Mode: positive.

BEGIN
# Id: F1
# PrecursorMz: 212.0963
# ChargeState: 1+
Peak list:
{41.0381, 42} [C3H5+], {44.0492, 7} [C2H6N+], {45.0333, 17} [C2H5O+], {46.0654, 7} [C2H8N+],
{58.0649, 100} [C3H8N+ dimethyliminium], {59.0489, 6} [C3H7O+], {70.0653, 4} [C4H8N+], {72.0806, 18} [C4H10N+],
{86.0953, 4} [C5H12N+], {88.0756, 12} [C4H10NO+]
END
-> [M]+ of C7H18NO4S, probably C[N+](C)(CCO)CCCS(=O)(=O)[O-]. Class: Organic sulfonic acids and derivatives. (p = 0.81). Observed at 1187 s.
Possible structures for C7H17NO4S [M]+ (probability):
C[N+](C)(CCO)CCCS(=O)(=O)[O-] (0.81)
something else (0.19)

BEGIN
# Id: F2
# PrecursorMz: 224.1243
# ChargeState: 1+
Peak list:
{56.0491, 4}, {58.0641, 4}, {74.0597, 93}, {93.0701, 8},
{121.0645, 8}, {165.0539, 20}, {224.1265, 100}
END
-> Fragments with one fitting formula: 74.0597 C3H8NO+. Observed at 1190 s.

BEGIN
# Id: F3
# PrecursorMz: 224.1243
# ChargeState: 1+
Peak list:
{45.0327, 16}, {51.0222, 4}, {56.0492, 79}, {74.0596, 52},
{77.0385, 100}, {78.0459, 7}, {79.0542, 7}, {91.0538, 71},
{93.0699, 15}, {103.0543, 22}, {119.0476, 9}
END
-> Fragments with one fitting formula: 74.0596 C3H8NO+, 56.0492 C3H6N+. Observed at 1191 s.

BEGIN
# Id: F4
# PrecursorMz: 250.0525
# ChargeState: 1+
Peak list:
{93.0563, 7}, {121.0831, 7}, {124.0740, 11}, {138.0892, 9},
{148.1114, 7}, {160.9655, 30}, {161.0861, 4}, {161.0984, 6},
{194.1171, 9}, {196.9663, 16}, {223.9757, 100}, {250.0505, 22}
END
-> Likely inorganic or metal-containing ion. This scan alone may not settle the call. (p = 0.78). Observed at 1195 s.

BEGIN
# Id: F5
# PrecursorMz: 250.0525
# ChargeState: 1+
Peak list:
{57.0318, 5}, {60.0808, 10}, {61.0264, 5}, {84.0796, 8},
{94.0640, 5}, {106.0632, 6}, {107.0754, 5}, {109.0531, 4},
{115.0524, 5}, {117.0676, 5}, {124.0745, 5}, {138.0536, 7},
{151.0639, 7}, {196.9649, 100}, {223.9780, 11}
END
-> Likely inorganic or metal-containing ion. This scan alone may not settle the call. (p = 0.78). Observed at 1196 s.

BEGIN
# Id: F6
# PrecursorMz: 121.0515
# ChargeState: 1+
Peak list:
{52.0180, 3} [C3H2N+ (loss of C2H3N3)], {67.0288, 10} [C3H3N2+ (loss of C2H2N2)], {94.0398, 43} [C4H4N3+ (loss of HCN)], {121.0508, 100} [C5H5N4+ precursor]
END
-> [M+H]+ of C5H4N4, probably Purine, c1ncc2nc[nH]c2n1. (p = 0.86). Observed at 1206 s.
Possible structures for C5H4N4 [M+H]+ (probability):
Purine, c1ncc2nc[nH]c2n1 (0.86)
something else (0.14)

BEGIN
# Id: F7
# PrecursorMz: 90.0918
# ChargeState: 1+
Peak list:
{43.0533, 11} [C3H7+ (loss of CH5NO)], {44.0489, 6} [C2H6N+ (loss of C2H6O)], {45.0327, 26} [C2H5O+ (loss of C2H7N)], {55.0542, 53} [C4H7+ (loss of H2O + NH3)],
{70.0648, 7}, {72.0804, 100} [C4H10N+ (loss of H2O)], {73.0647, 61} [C4H9O+ (loss of NH3)], {90.0908, 69} [C4H12NO+ precursor]
END
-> [M+H]+ of C4H11NO; best candidate, uncertain: Dimethylethanolamine, CN(C)CCO. (p = 0.55). Observed at 1208 s.
Possible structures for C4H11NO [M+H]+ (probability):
Dimethylethanolamine, CN(C)CCO (0.55)
3-aminobutan-2-ol, CC(N)C(C)O (0.15)
something else (0.30)

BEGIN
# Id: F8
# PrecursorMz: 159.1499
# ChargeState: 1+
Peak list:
{41.0377, 100} [C3H5+], {43.0541, 6} [C3H7+], {46.0629, 7}, {56.0480, 13},
{57.0335, 37} [C3H5O+], {69.0706, 31} [C5H9+ (loss of C3H10N2O)], {71.0581, 13}, {72.0454, 18},
{74.0585, 14}, {77.0373, 11}, {86.0959, 47} [C5H12N+ (loss of C3H7NO)], {131.0591, 10}
END
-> C8H19N2O+; most likely C8H18N2O as [M+H]+. No structure assigned. Class: Carboxylic acids and derivatives. This scan alone may not settle the call. (p = 0.93). Observed at 1211 s.
Possible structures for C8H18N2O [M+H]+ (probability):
C3:0 Cadaverine, CCC(=O)NCCCCCN (0.30)
something else (0.70)

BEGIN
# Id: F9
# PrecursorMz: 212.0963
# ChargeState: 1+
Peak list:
{41.0382, 52} [C3H5+], {42.0333, 4} [C2H4N+], {44.0494, 11} [C2H6N+], {45.0331, 23} [C2H5O+],
{46.0649, 10} [C2H8N+], {58.0649, 100} [C3H8N+ dimethyliminium], {72.0805, 20} [C4H10N+], {88.0755, 15} [C4H10NO+],
{123.0101, 5} [C3H7O3S+ (loss of C4H11NO)]
END
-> [M]+ of C7H18NO4S, probably C[N+](C)(CCO)CCCS(=O)(=O)[O-]. Class: Organic sulfonic acids and derivatives. (p = 0.81). Observed at 1216 s.
Possible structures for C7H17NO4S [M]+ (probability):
C[N+](C)(CCO)CCCS(=O)(=O)[O-] (0.81)
something else (0.19)

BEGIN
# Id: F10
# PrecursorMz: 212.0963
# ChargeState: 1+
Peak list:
{41.0383, 42} [C3H5+], {44.0492, 16} [C2H6N+], {45.0332, 19} [C2H5O+], {46.0651, 9} [C2H8N+],
{58.0649, 100} [C3H8N+ dimethyliminium], {59.0490, 7} [C3H7O+], {70.0656, 5} [C4H8N+], {72.0804, 23} [C4H10N+],
{88.0757, 12} [C4H10NO+], {123.0111, 6} [C3H7O3S+ (loss of C4H11NO)]
END
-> [M]+ of C7H18NO4S, probably C[N+](C)(CCO)CCCS(=O)(=O)[O-]. Class: Organic sulfonic acids and derivatives. (p = 0.81). Observed at 1219 s.
Possible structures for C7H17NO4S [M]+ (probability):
C[N+](C)(CCO)CCCS(=O)(=O)[O-] (0.81)
something else (0.19)

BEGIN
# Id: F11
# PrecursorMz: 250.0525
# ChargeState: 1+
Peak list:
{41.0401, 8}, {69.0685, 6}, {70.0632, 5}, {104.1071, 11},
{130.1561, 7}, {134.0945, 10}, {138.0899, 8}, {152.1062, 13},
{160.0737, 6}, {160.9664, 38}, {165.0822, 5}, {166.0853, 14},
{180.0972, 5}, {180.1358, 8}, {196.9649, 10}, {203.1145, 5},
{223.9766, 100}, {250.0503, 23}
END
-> Likely inorganic or metal-containing ion. This scan alone may not settle the call. (p = 0.78). Observed at 1224 s.

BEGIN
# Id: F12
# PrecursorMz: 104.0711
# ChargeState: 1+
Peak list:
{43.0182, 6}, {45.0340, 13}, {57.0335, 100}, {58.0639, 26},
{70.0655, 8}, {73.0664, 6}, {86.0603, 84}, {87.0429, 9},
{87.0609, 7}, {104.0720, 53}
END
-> Candidate ion formulas, none certain: C4H10NO2+, score 0.93. The first would be C4H9NO2 as [M+H]+. If C4H10NO2+: main product ions: 86.0603 C4H8NO+, 57.0335 C3H5O+, 45.0340 C2H5O+, 43.0182 C2H3O+. Mass differences fit H2O to 86.0603, CH2O2 to 58.0639. Observed at 1230 s.

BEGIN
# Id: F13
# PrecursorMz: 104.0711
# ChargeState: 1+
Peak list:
{44.0494, 23} [C2H6N+ (loss of C2H4O2)], {45.0332, 60} [C2H5O+ (loss of C2H5NO)], {45.0571, 14}, {55.0541, 49},
{57.0332, 100} [C3H5O+ (loss of CH5NO)], {58.0644, 25} [C3H8N+ (loss of CH2O2)], {77.0389, 5}, {86.0601, 25} [C4H8NO+ (loss of H2O)],
{87.0425, 16}
END
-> [M+H]+ of C4H9NO2; probably 3-aminoisobutanoic acid, CC(CN)C(=O)O or a near isomer. Class: Carboxylic acids and derivatives. (p = 0.76). Observed at 1231 s.
Possible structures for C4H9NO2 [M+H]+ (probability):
3-aminoisobutanoic acid, CC(CN)C(=O)O (0.44)
something else (0.56)

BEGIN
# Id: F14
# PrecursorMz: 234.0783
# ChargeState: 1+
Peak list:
{72.0798, 4} [C4H10N+], {84.0805, 26} [C5H10N+], {100.0772, 5}, {112.0731, 26} [C4H11NNaO+],
{134.0959, 4}, {144.9931, 100} [C3H6NaO3S+ (loss of C4H11NO)], {179.8665, 4}, {234.0752, 9} [C7H17NNaO4S+ precursor]
END
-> C7H17NNaO4S+; most likely C7H17NO4S as [M+Na]+. No structure assigned. Class: Organic sulfonic acids and derivatives. (p = 0.83). Observed at 1239 s.
Possible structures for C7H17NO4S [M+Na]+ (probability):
C[N+](C)(CCO)CCCS(=O)(=O)[O-] (0.48)
something else (0.52)

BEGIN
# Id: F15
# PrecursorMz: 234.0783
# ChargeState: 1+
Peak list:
{42.0352, 17}, {55.0537, 21} [C4H7+], {56.0498, 8} [C3H6N+], {57.0574, 20},
{67.0527, 21}, {83.0577, 5}, {84.0804, 100} [C5H10N+], {91.0542, 20} [C7H7+],
{96.0432, 5}, {97.0616, 16} [C4H10NaO+], {104.0522, 5} [C4H10NS+], {107.0485, 19} [C7H7O+],
{110.0571, 5} [C4H9NNaO+], {111.0442, 11} [C6H7O2+], {119.0494, 18}, {160.1138, 20},
{177.0844, 9}
END
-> C7H17NNaO4S+; most likely C7H17NO4S as [M+Na]+. No structure assigned. Class: Organic sulfonic acids and derivatives. This scan alone may not settle the call. (p = 0.90). Observed at 1240 s.
Possible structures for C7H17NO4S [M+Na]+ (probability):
C[N+](C)(CCO)CCCS(=O)(=O)[O-] (0.36)
something else (0.64)

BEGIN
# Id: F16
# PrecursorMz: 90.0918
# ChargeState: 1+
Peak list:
{44.0495, 17} [C2H6N+ (loss of C2H6O)], {45.0341, 11} [C2H5O+ (loss of C2H7N)], {46.0643, 8} [C2H8N+ (loss of C2H4O)], {55.0538, 86} [C4H7+ (loss of H2O + NH3)],
{56.0487, 5} [C3H6N+ (loss of CH6O)], {72.0808, 97} [C4H10N+ (loss of H2O)], {73.0648, 46} [C4H9O+ (loss of NH3)], {90.0911, 100} [C4H12NO+ precursor]
END
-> [M+H]+ of C4H11NO; best candidate, uncertain: Dimethylethanolamine, CN(C)CCO. (p = 0.55). Observed at 1240 s.
Possible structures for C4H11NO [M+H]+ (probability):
Dimethylethanolamine, CN(C)CCO (0.55)
3-aminobutan-2-ol, CC(N)C(C)O (0.15)
something else (0.30)

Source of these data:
Organism or sample type: Mus musculus
Instrument: Agilent 6545 series quadrupole
Preparation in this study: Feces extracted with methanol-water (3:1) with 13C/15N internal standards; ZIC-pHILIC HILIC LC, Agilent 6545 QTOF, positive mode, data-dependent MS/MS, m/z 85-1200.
Sample: strain: C57BL/6; material: feces; time: day 14; mouse group: A
Dataset: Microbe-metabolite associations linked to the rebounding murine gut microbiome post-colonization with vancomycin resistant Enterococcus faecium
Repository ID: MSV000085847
